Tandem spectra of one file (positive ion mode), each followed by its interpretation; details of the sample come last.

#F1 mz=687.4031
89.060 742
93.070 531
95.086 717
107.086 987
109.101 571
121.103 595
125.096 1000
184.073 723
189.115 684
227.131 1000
Low-mass fragments fit 109.101 C8H13+, 107.086 C8H11+, 95.086 C7H11+, 93.070 C7H9+, 89.060 C4H9O2+. Possible markers: 89.060 (polyethylene glycol unit). Eluted at 302 s.

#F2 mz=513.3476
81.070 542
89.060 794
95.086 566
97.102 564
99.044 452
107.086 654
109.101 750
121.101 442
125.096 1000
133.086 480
Low-mass fragments fit 133.086 C6H13O3+, 121.101 C9H13+, 109.101 C8H13+, 107.086 C8H11+, 99.044 C5H7O2+, 97.102 C7H13+, 95.086 C7H11+, 89.060 C4H9O2+, 81.070 C6H9+. Possible markers: 133.086 (polyethylene glycol unit), 89.060 (polyethylene glycol unit). Eluted at 301 s.

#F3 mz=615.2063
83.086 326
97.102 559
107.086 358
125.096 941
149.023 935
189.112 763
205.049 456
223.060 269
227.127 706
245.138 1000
Tentative formulas, best first: C31H35O13+ 0.78. Top candidate: [M+H]+ of C31H34O13. Under C31H35O13+: main product ions: 245.138 C12H21O5+, 227.127 C12H19O4+, 223.060 C11H11O5+, 205.049 C11H9O4+, 189.112 C9H17O4+, 149.023 C8H5O3+, 107.086 C8H11+, 97.102 C7H13+, 83.086 C6H11+. Eluted at 288 s.

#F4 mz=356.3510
81.070 54 C6H9+
83.086 50 C6H11+
85.065 65 C5H9O+
95.086 72 C7H11+
97.102 63 C7H13+
107.086 54 C8H11+
109.101 49 C8H13+
125.096 81
268.263 76 C17H34NO+ (loss of C5H12O)
356.352 1000 precursor
Best ion formula, uncertain: C22H46NO2+. Estimated probability 0.80. Eluted at 292 s.

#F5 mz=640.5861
81.071 35
89.061 41
133.088 31
255.231 126 C16H31O2+
256.239 33
283.233 49
283.263 1000 C18H35O2+
284.266 238
311.294 128 C20H39O2+
640.586 189 precursor
Best ion formula, uncertain: C39H78NO5+. Eluted at 440 s.

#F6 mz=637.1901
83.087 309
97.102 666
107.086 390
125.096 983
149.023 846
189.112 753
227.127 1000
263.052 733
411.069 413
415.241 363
Low-mass fragments fit 107.086 C8H11+, 97.102 C7H13+. Eluted at 287 s.

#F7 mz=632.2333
97.102 310 C7H13+
125.096 566
149.023 638 C8H5O3+
189.112 604 C9H17O4+
205.050 405 C11H9O4+
223.060 248 C11H11O5+
227.128 490 C12H19O4+
245.138 1000 C12H21O5+
449.181 186 C23H29O9+
467.191 183 C23H31O10+
Best ion formula, uncertain: C31H38NO13+. Estimated probability 0.51. Eluted at 285 s.

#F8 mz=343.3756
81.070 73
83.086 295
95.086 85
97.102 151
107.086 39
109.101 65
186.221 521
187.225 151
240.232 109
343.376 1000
Low-mass fragments fit 109.101 C8H13+, 107.086 C8H11+, 97.102 C7H13+, 95.086 C7H11+, 83.086 C6H11+, 81.070 C6H9+. Eluted at 312 s.

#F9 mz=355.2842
81.070 913 C6H9+
83.086 355 C6H11+
95.086 1000 C7H11+
107.086 324 C8H11+
109.101 696 C8H13+
121.101 419 C9H13+
123.117 368 C9H15+
133.101 317 C10H13+
245.226 453 C18H29+
263.237 399 C18H31O+ (loss of C3H8O3)
C21H39O4+; most likely C21H38O4 as [M+H]+. No structure assigned. Estimated probability 0.95. Eluted at 312 s.

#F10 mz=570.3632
85.102 195 C6H13+
87.045 87 C4H7O2+
89.060 1000 C4H9O2+
133.086 615 C6H13O3+
149.023 470 C8H5O3+
177.112 219 C8H17O4+
223.060 287 C11H11O5+
313.273 666 C19H37O3+
314.277 159
535.325 85
Best ion formula, uncertain: C30H52NO9+. Estimated probability 0.75. Eluted at 346 s.

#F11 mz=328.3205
81.070 77 C6H9+
91.055 54 C7H7+
93.070 230 C7H9+
95.086 99 C7H11+
99.044 77 C5H7O2+
107.087 55
109.101 69 C8H13+
111.081 75 C7H11O+
293.211 80
328.320 1000 precursor
Best ion formula, uncertain: C20H42NO2+. This spectrum alone may not be enough to confirm it. Estimated probability 0.62. Eluted at 277 s.

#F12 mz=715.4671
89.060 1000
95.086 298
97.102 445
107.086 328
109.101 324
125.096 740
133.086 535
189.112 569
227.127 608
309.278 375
Low-mass fragments fit 133.086 C6H13O3+, 109.101 C8H13+, 107.086 C8H11+, 97.102 C7H13+, 95.086 C7H11+, 89.060 C4H9O2+. Possible markers: 133.086 (polyethylene glycol unit), 89.060 (polyethylene glycol unit). Eluted at 310 s.

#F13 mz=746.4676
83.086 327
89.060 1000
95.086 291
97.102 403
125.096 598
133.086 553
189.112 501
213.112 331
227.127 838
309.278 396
Tentative formulas, best first: C38H68NO13+ 0.55. Under C38H68NO13+: peaks explained: 309.278 C20H37O2+, 227.127 C12H19O4+, 213.112 C11H17O4+, 189.112 C9H17O4+, 133.086 C6H13O3+, 97.102 C7H13+, 95.086 C7H11+, 89.060 C4H9O2+, 83.086 C6H11+. Eluted at 308 s.

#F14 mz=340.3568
81.070 99 C6H9+
83.086 86 C6H11+
95.086 112 C7H11+
99.081 103 C6H11O+
105.034 155
149.060 438
155.143 541 C10H19O+
156.146 76
186.221 196 C12H28N+
340.357 1000 precursor
Ion formula C22H46NO+; adduct and structure open. A better scan would help confirm this. Estimated probability 0.91. Eluted at 316 s.

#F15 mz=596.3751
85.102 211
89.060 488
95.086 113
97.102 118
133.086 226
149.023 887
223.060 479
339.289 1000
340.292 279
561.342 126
Low-mass fragments fit 133.086 C6H13O3+, 97.102 C7H13+, 95.086 C7H11+, 89.060 C4H9O2+, 85.102 C6H13+. Possible markers: 133.086 (polyethylene glycol unit), 89.060 (polyethylene glycol unit). Eluted at 346 s.

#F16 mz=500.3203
89.060 626 C4H9O2+
93.070 516 C7H9+
95.087 642
107.086 540 C8H11+
109.101 562 C8H13+
125.096 735
167.107 583 C10H15O2+
183.102 628 C10H15O3+
195.101 1000 C11H15O3+
295.191 678 C17H27O4+
C26H46NO8+; most likely C26H42O8 as [M+NH4]+. No structure assigned. A better scan would help confirm this. Estimated probability 0.84. Eluted at 292 s.

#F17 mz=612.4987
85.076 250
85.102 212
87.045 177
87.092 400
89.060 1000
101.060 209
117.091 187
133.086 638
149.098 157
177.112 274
Low-mass fragments fit 133.086 C6H13O3+, 117.091 C6H13O2+, 101.060 C5H9O2+, 89.060 C4H9O2+, 87.092 C4H11N2+, 87.045 C4H7O2+, 85.102 C6H13+, 85.076 C4H9N2+. Possible markers: 133.086 (polyethylene glycol unit), 89.060 (polyethylene glycol unit). Eluted at 369 s.

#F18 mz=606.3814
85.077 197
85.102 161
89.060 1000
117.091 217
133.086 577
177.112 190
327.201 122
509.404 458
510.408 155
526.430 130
Low-mass fragments fit 133.086 C6H13O3+, 117.091 C6H13O2+, 89.060 C4H9O2+, 85.102 C6H13+, 85.077 C4H9N2+. Possible markers: 133.086 (polyethylene glycol unit), 89.060 (polyethylene glycol unit). Eluted at 347 s.

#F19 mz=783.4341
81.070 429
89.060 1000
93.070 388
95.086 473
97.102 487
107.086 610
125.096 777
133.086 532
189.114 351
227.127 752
Low-mass fragments fit 133.086 C6H13O3+, 107.086 C8H11+, 97.102 C7H13+, 95.086 C7H11+, 93.070 C7H9+, 89.060 C4H9O2+, 81.070 C6H9+. Possible markers: 133.086 (polyethylene glycol unit), 89.060 (polyethylene glycol unit). Eluted at 302 s.

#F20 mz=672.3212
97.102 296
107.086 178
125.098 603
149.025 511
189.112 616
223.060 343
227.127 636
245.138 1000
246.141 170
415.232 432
Low-mass fragments fit 107.086 C8H11+, 97.102 C7H13+. Eluted at 264 s.

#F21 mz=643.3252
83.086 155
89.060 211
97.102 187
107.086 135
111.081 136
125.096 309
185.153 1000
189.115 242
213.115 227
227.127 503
Low-mass fragments fit 111.081 C7H11O+, 107.086 C8H11+, 97.102 C7H13+, 89.060 C4H9O2+, 83.086 C6H11+. Possible markers: 89.060 (polyethylene glycol unit). Eluted at 293 s.

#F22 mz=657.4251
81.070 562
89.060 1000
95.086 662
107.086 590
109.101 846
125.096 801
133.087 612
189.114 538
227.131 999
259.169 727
Low-mass fragments fit 109.101 C8H13+, 107.086 C8H11+, 95.086 C7H11+, 89.060 C4H9O2+, 81.070 C6H9+. Possible markers: 89.060 (polyethylene glycol unit). Eluted at 309 s.

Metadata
Source given for the study: environmental samples
MS platform: Q Exactive
Preparation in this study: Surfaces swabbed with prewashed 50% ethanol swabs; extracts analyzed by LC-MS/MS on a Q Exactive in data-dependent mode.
Material: surface swab
Setting: roommates apartment
Extract: 50% ethanol swab
Dataset: MS Human Habitat Group 4
Repository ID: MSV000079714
